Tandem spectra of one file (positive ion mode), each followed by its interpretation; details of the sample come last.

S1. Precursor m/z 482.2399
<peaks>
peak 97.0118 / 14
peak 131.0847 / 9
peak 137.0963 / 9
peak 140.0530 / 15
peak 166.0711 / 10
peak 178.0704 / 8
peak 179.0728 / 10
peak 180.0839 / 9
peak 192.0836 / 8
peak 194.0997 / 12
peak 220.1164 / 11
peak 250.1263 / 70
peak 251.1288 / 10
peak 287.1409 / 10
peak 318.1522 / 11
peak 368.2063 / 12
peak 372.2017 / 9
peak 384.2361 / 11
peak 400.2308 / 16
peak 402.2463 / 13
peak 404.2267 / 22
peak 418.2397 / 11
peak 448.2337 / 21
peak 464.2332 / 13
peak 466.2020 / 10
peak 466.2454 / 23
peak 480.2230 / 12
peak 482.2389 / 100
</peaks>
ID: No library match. No confident formula. Fragments with one fitting formula: 131.0847 C10H11+. It comes off at 2.8 min.

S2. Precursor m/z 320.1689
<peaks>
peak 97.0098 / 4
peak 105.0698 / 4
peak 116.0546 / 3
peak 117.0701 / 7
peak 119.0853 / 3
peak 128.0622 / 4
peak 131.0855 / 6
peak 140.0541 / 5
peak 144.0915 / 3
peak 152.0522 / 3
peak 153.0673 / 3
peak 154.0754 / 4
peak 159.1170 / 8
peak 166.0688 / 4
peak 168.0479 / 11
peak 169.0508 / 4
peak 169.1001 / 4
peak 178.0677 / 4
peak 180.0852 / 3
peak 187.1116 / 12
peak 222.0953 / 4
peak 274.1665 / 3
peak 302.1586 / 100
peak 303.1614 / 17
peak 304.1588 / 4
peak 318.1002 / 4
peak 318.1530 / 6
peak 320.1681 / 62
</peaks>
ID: Tentative composition C18H26NO2S+. A better scan would help confirm this. (p = 0.80). It comes off at 2.8 min.
Fragment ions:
  320.1681 = C18H26NO2S+ precursor
  302.1586 = C18H24NOS+ (loss of H2O)
  222.0953 = C12H16NOS+ (loss of C6H10O)
  187.1116 = C13H15O+
  159.1170 = C12H15+
  131.0855 = C10H11+
  117.0701 = C9H9+
  97.0098 = C5H5S+

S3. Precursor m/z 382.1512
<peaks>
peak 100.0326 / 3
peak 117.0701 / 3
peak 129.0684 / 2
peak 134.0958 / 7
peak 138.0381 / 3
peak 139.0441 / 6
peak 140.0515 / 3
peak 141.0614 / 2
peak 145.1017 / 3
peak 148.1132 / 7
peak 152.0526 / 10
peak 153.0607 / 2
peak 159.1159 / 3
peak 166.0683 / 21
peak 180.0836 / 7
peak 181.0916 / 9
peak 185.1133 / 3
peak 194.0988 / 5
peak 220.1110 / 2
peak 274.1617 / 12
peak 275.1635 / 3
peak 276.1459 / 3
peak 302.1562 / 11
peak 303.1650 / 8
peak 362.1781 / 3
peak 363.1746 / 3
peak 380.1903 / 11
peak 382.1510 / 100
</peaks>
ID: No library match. No confident formula. Fragments with one fitting formula: 145.1017 C11H13+, 134.0958 C9H12N+, 117.0701 C9H9+. It comes off at 2.8 min.

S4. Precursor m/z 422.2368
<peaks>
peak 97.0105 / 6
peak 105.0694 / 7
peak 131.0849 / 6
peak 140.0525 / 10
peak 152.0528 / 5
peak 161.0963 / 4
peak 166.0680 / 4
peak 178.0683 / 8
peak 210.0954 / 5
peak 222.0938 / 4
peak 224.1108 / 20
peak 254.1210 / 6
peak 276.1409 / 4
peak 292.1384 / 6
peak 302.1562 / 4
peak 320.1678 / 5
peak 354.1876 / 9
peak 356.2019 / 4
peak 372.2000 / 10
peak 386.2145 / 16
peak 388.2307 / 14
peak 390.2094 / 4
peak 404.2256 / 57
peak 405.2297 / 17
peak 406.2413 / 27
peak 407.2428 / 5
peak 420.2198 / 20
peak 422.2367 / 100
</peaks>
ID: Tentative composition C23H36NO4S+. (p = 0.65). It comes off at 2.9 min.
Fragment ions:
  422.2367 = C23H36NO4S+ precursor
  404.2256 = C23H34NO3S+ (loss of H2O)
  390.2094 = C22H32NO3S+ (loss of CH4O)
  386.2145 = C23H32NO2S+ (loss of 2 H2O)
  372.2000 = C22H30NO2S+ (loss of CH6O2)
  354.1876 = C22H28NOS+ (loss of CH8O3)
  320.1678 = C18H26NO2S+
  302.1562 = C18H24NOS+
  292.1384 = C16H22NO2S+
  276.1409 = C16H22NOS+
  254.1210 = C13H20NO2S+
  224.1108 = C12H18NOS+
  222.0938 = C12H16NOS+
  210.0954 = C11H16NOS+
  161.0963 = C11H13O+
  131.0849 = C10H11+
  105.0694 = C8H9+
  97.0105 = C5H5S+

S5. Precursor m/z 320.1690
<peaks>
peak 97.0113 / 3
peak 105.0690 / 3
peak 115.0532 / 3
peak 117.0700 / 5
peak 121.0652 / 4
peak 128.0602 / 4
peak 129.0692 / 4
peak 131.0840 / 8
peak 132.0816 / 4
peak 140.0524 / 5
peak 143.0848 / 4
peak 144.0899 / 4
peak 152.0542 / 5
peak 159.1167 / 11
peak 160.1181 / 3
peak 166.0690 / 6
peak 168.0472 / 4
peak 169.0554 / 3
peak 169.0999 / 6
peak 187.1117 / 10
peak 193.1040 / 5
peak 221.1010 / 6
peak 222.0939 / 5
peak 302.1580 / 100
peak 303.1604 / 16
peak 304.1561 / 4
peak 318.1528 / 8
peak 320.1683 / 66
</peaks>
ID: Tentative composition C18H26NO2S+. A better scan would help confirm this. (p = 0.81). It comes off at 2.8 min.
Fragment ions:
  320.1683 = C18H26NO2S+ precursor
  302.1580 = C18H24NOS+ (loss of H2O)
  222.0939 = C12H16NOS+ (loss of C6H10O)
  193.1040 = C12H17S+
  187.1117 = C13H15O+
  169.0999 = C13H13+
  159.1167 = C12H15+
  143.0848 = C11H11+
  121.0652 = C8H9O+
  117.0700 = C9H9+

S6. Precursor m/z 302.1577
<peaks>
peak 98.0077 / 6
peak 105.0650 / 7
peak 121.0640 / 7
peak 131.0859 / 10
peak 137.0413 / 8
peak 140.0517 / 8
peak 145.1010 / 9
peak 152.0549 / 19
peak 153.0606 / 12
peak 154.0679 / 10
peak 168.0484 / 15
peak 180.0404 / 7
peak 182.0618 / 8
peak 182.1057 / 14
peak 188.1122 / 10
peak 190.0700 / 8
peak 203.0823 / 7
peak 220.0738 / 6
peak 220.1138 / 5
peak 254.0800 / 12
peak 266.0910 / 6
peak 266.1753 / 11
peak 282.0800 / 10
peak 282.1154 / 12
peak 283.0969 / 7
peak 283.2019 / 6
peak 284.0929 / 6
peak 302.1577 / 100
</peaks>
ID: Tentative composition C18H24NOS+. This ion alone may not settle the call. It comes off at 2.8 min.

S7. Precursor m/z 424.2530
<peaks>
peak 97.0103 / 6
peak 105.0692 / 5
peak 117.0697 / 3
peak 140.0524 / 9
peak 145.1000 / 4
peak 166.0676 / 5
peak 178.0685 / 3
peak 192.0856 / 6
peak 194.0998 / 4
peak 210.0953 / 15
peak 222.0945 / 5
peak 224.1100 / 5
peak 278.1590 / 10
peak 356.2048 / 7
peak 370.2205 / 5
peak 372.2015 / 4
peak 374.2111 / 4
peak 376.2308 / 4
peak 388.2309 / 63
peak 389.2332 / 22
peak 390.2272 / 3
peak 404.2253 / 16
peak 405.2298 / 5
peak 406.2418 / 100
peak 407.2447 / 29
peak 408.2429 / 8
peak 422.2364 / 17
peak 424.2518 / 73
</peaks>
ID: C23H38NO4S+; most likely C23H37NO4S as [M+H]+. No structure assigned. (p = 0.82). It comes off at 2.8 min.
Fragment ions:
  424.2518 = C23H38NO4S+ precursor
  406.2418 = C23H36NO3S+ (loss of H2O)
  388.2309 = C23H34NO2S+ (loss of 2 H2O)
  376.2308 = C22H34NO2S+ (loss of CH4O2)
  370.2205 = C23H32NOS+ (loss of 3 H2O)
  356.2048 = C22H30NOS+ (loss of CH8O3)
  278.1590 = C16H24NOS+
  224.1100 = C12H18NOS+
  222.0945 = C12H16NOS+
  210.0953 = C11H16NOS+
  194.0998 = C11H16NS+
  105.0692 = C8H9+
  97.0103 = C5H5S+

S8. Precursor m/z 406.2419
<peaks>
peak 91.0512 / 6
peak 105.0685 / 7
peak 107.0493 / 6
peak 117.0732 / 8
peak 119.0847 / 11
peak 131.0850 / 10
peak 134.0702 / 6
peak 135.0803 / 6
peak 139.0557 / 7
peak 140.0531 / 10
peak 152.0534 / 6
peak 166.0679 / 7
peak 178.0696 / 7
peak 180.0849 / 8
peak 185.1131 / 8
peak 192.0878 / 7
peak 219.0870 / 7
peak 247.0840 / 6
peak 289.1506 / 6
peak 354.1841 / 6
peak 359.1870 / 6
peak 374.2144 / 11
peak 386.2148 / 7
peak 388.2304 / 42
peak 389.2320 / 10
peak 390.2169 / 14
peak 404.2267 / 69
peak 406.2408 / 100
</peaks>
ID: Ion formula C23H36NO3S+; adduct and structure open. This ion alone may not settle the call. It comes off at 2.8 min.

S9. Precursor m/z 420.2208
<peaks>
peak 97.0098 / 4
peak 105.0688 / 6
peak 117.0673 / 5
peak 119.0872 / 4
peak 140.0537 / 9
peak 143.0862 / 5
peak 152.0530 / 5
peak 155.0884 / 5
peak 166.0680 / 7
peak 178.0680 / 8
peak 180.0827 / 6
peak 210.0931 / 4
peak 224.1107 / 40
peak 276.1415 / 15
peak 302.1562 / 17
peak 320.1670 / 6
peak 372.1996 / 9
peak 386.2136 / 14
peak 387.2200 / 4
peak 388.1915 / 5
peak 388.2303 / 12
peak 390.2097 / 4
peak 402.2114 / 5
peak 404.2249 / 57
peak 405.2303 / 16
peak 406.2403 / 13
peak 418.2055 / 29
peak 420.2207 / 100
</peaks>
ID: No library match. Tentative formulas, best first: C23H34NO4S+, score 0.80. Top candidate: [M+H]+ of C23H33NO4S. If C23H34NO4S+: fragment formulas: 402.2114 C23H32NO3S+, 390.2097 C22H32NO3S+, 388.1915 C22H30NO3S+, 372.1996 C22H30NO2S+, 320.1670 C18H26NO2S+, 302.1562 C18H24NOS+, 276.1415 C16H22NOS+, 224.1107 C12H18NOS+, 155.0884 C9H15S+, 143.0862 C11H11+, 105.0688 C8H9+, 97.0098 C5H5S+. It comes off at 2.8 min.

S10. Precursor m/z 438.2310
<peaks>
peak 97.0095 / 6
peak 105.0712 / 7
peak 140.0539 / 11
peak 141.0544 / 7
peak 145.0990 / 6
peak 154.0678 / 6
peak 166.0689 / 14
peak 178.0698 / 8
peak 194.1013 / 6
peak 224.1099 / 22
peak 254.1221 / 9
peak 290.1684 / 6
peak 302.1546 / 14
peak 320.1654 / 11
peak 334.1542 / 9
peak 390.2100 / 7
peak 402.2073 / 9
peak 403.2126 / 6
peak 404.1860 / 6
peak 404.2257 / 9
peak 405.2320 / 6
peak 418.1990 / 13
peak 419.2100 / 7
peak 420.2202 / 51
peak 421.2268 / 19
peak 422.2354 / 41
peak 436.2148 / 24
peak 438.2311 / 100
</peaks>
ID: Tentative composition C17H37NNaO10+. This ion alone may not settle the call. It comes off at 2.8 min.

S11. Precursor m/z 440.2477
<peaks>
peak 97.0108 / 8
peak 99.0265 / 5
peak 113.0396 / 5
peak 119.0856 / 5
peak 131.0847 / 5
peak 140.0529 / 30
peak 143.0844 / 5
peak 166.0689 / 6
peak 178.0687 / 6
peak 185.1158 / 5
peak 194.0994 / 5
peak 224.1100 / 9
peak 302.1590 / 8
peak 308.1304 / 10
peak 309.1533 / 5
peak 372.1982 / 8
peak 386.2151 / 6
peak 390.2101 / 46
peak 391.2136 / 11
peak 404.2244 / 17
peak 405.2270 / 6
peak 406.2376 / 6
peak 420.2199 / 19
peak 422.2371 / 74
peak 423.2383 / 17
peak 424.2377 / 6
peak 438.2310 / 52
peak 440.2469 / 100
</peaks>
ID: Tentative composition C23H38NO5S+. (p = 0.66). It comes off at 2.8 min.
Fragment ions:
  440.2469 = C23H38NO5S+ precursor
  422.2371 = C23H36NO4S+ (loss of H2O)
  404.2244 = C23H34NO3S+ (loss of 2 H2O)
  390.2101 = C22H32NO3S+ (loss of CH6O2)
  386.2151 = C23H32NO2S+ (loss of 3 H2O)
  372.1982 = C22H30NO2S+ (loss of CH8O3)
  309.1533 = C17H25O3S+
  308.1304 = C16H22NO3S+
  224.1100 = C12H18NOS+
  194.0994 = C11H16NS+
  143.0844 = C11H11+
  131.0847 = C10H11+
  119.0856 = C9H11+
  113.0396 = C9H5+
  99.0265 = C5H7S+
  97.0108 = C5H5S+

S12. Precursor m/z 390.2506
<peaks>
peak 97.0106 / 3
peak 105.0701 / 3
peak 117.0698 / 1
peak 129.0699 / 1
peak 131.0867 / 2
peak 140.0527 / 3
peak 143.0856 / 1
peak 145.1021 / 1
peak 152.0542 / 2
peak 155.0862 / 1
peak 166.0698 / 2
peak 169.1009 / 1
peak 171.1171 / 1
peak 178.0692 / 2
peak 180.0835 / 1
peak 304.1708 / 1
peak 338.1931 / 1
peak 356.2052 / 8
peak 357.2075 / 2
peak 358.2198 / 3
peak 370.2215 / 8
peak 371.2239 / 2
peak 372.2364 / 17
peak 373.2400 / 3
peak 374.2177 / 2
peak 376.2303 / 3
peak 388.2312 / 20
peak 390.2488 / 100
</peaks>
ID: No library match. Tentative formulas, best first: C19H36NO7+, score 0.84. Top candidate: [M+H]+ of C19H35NO7. If C19H36NO7+: main product ions: 376.2303 C18H34NO7+, 374.2177 C18H32NO7+, 372.2364 C19H34NO6+, 358.2198 C18H32NO6+, 356.2052 C18H30NO6+, 171.1171 C13H15+, 169.1009 C13H13+, 155.0862 C12H11+, 145.1021 C11H13+, 143.0856 C11H11+, 129.0699 C10H9+, 117.0698 C9H9+, 105.0701 C8H9+. It comes off at 2.9 min.

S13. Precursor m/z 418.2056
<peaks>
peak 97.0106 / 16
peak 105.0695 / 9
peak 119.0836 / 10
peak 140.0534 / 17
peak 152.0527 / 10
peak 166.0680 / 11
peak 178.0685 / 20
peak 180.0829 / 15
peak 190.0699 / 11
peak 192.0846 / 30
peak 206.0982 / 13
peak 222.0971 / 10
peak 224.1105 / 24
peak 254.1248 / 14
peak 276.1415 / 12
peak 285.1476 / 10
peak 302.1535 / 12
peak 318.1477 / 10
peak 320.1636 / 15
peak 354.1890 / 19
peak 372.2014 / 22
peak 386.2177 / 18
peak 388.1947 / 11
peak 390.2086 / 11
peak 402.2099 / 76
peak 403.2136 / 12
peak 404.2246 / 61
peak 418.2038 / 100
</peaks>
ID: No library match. No confident formula. Neutral losses: CO to 390.2086, CH2O to 388.1947, CH2O2 to 372.2014, CH2O2 + H2O to 354.1890. Fragments with one fitting formula: 105.0695 C8H9+. It comes off at 2.9 min.

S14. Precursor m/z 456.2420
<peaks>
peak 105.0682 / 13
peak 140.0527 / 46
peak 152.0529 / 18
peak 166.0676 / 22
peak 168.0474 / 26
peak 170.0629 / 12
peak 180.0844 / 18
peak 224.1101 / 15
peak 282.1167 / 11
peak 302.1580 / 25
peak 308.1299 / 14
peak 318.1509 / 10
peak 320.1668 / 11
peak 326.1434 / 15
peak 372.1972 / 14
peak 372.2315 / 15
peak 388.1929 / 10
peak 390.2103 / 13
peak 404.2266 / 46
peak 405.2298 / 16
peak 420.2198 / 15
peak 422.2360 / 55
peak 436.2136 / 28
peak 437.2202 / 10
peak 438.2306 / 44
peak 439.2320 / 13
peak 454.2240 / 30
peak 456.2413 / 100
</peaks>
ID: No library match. Tentative formulas, best first: C23H38NO6S+, score 0.83. If C23H38NO6S+: fragment formulas: 438.2306 C23H36NO5S+, 420.2198 C23H34NO4S+, 390.2103 C22H32NO3S+, 388.1929 C22H30NO3S+, 372.1972 C22H30NO2S+, 326.1434 C16H24NO4S+, 320.1668 C18H26NO2S+, 308.1299 C16H22NO3S+, 302.1580 C14H24NO6+, 282.1167 C14H20NO3S+, 224.1101 C12H18NOS+, 180.0844 C10H14NS+, 170.0629 C8H12NOS+. Neutral losses: H2O to 438.2306, 2 H2O to 420.2198. It comes off at 2.9 min.

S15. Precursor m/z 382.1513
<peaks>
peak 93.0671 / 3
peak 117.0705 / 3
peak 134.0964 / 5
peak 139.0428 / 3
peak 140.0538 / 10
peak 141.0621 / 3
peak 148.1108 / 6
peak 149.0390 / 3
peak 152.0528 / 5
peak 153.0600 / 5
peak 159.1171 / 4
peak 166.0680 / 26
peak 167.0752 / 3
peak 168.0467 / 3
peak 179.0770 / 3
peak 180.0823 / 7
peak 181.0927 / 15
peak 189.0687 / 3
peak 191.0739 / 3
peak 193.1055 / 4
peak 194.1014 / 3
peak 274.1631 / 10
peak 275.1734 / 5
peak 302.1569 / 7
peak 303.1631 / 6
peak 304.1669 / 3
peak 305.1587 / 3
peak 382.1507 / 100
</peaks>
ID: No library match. No confident formula. Fragments with one fitting formula: 159.1171 C12H15+, 134.0964 C9H12N+, 117.0705 C9H9+. It comes off at 2.9 min.

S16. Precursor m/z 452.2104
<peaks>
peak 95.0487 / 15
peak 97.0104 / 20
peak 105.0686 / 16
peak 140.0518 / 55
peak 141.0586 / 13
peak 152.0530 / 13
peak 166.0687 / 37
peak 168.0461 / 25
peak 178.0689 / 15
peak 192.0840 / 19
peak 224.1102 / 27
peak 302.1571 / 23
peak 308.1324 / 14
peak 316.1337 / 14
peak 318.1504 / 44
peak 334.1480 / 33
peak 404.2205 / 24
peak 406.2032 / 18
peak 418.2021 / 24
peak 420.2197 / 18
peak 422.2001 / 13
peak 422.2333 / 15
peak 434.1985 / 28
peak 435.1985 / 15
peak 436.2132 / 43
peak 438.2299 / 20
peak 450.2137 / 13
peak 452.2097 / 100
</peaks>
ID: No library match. Tentative formulas, best first: C23H34NO6S+, score 0.67. Top candidate: [M+H]+ of C23H33NO6S. If C23H34NO6S+: peaks explained: 434.1985 C23H32NO5S+, 422.2001 C22H32NO5S+, 406.2032 C22H32NO4S+, 334.1480 C18H24NO3S+, 316.1337 C21H18NO2+, 308.1324 C16H22NO3S+, 302.1571 C18H24NOS+, 224.1102 C12H18NOS+, 192.0840 C11H14NS+, 97.0104 C5H5S+, 95.0487 C6H7O+. Neutral losses: H2O to 434.1985, CH2O to 422.2001, CH2O2 to 406.2032. It comes off at 2.9 min.

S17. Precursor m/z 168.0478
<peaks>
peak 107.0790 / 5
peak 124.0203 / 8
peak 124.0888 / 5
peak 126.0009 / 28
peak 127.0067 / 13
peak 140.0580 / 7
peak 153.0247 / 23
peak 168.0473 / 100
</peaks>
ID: C8H10NOS+; most likely C8H9NOS as [M+H]+. No structure assigned. A better scan would help confirm this. (p = 0.74). It comes off at 2.9 min.
Fragment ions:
  153.0247 = C7H7NOS+•
  126.0009 = C5H4NOS+ (loss of C3H6)

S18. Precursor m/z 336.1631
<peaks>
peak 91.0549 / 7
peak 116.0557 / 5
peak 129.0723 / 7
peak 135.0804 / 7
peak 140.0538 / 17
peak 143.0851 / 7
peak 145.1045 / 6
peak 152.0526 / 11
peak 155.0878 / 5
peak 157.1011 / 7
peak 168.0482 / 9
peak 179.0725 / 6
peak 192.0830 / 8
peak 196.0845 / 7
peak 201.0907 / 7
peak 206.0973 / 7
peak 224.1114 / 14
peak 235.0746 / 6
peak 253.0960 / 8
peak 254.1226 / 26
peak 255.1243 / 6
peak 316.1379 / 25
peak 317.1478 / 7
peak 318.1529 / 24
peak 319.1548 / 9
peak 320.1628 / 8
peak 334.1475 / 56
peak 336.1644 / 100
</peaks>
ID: C18H26NO3S+; most likely C18H25NO3S as [M+H]+. No structure assigned. It comes off at 2.8 min.

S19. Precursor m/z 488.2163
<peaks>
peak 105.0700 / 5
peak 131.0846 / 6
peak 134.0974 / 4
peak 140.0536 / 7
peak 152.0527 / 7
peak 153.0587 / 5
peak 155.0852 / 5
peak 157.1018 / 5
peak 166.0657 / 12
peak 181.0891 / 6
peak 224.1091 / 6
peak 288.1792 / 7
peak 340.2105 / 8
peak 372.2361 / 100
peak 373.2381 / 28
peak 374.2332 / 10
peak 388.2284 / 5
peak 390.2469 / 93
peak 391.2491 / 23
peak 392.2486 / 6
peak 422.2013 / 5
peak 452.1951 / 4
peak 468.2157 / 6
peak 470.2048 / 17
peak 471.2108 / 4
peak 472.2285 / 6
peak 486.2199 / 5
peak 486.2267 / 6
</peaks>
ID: Tentative composition C23H38NO6S2+. (p = 0.51). It comes off at 2.8 min.
Fragment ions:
  470.2048 = C23H36NO5S2+ (loss of H2O)
  452.1951 = C23H34NO4S2+ (loss of 2 H2O)
  390.2469 = C23H36NO2S+ (loss of H2O4S)
  388.2284 = C23H34NO2S+ (loss of H4O4S)
  372.2361 = C19H34NO6+
  224.1091 = C12H18NOS+
  181.0891 = C7H17O3S+
  157.1018 = C12H13+
  155.0852 = C12H11+
  131.0846 = C10H11+
  105.0700 = C8H9+

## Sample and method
Organism or sample type: Cyanobacteria
Mass spectrometer: maXis
Study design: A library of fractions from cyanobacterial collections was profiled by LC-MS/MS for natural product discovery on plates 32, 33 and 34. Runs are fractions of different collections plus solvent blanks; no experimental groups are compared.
Data set: Cyanobacteria Plate 32 33 34
MassIVE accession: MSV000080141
